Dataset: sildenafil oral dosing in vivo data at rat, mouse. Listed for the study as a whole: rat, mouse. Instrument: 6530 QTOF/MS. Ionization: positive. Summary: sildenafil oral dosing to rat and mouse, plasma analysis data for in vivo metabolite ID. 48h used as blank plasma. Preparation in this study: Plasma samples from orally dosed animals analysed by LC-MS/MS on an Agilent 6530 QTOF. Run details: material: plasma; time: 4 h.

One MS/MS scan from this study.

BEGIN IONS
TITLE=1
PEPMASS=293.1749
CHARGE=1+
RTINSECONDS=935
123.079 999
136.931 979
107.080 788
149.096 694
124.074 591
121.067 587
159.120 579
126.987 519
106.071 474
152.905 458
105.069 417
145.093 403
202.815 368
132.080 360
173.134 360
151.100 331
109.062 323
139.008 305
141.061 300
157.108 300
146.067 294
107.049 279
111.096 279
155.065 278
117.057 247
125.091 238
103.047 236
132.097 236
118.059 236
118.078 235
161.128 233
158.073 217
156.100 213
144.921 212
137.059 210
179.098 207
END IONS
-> Tentative composition C17H25O4+. Some main peaks are unassigned, so the spectrum may be mixed.
